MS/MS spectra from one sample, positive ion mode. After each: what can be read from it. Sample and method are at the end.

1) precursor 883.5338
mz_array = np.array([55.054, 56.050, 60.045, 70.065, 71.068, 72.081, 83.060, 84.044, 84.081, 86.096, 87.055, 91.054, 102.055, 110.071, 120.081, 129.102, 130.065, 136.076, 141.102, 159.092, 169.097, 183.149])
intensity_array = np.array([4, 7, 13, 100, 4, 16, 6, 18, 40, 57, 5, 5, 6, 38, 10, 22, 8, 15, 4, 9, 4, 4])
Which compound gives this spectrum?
Tentative composition C50H71N6O8+. This spectrum alone may not be enough to confirm it. tR 291 s.
Peak formulas, by exact mass: 183.149 C10H19N2O+; 169.097 C8H13N2O2+; 159.092 C10H11N2+; 141.102 C7H13N2O+; 136.076 C8H10NO+; 130.065 C9H8N+; 129.102 C6H13N2O+; 120.081 C8H10N+; 110.071 C5H8N3+; 102.055 C4H8NO2+; 91.054 C7H7+; 87.055 C3H7N2O+; 86.096 C5H12N+; 84.081 C5H10N+; 84.044 C4H6NO+; 83.060 C4H7N2+; 72.081 C4H10N+; 70.065 C4H8N+; 60.045 C2H6NO+; 56.050 C3H6N+; 55.054 C4H7+

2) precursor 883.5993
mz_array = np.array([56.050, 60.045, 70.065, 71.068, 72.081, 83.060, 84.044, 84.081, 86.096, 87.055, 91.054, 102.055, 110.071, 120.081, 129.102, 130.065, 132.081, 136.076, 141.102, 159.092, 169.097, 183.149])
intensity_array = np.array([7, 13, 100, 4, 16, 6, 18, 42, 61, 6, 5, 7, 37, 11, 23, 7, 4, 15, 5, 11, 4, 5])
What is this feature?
Fragments with one fitting formula: 159.092 C10H11N2+, 141.102 C7H13N2O+, 136.076 C8H10NO+, 130.065 C9H8N+, 129.102 C6H13N2O+, 120.081 C8H10N+, 110.071 C5H8N3+, 102.055 C4H8NO2+, 91.054 C7H7+, 87.055 C3H7N2O+, 86.096 C5H12N+, 84.081 C5H10N+, 84.044 C4H6NO+, 83.060 C4H7N2+, 72.081 C4H10N+, 70.065 C4H8N+, 60.045 C2H6NO+, 56.050 C3H6N+. Often a marker: 136.076 (tyrosine immonium), 110.071 (histidine immonium), 86.096 (leucine or isoleucine immonium); isomers are possible. tR 291 s.

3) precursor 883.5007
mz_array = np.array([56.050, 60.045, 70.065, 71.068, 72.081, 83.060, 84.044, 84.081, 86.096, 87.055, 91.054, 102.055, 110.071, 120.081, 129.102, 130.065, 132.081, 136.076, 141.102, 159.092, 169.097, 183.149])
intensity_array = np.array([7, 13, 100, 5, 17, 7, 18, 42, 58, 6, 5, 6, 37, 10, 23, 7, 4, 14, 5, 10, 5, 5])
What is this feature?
Fragments with one fitting formula: 159.092 C10H11N2+, 136.076 C8H10NO+, 130.065 C9H8N+, 129.102 C6H13N2O+, 120.081 C8H10N+, 110.071 C5H8N3+, 102.055 C4H8NO2+, 87.055 C3H7N2O+, 86.096 C5H12N+, 84.081 C5H10N+, 84.044 C4H6NO+, 83.060 C4H7N2+, 72.081 C4H10N+, 70.065 C4H8N+, 60.045 C2H6NO+, 56.050 C3H6N+. Often a marker: 110.071 (histidine immonium), 86.096 (leucine or isoleucine immonium), 84.081 (lysine or pipecolate immonium); isomers are possible. tR 291 s.

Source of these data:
Sample origin: Mus musculus
MS platform: Q Exactive
Study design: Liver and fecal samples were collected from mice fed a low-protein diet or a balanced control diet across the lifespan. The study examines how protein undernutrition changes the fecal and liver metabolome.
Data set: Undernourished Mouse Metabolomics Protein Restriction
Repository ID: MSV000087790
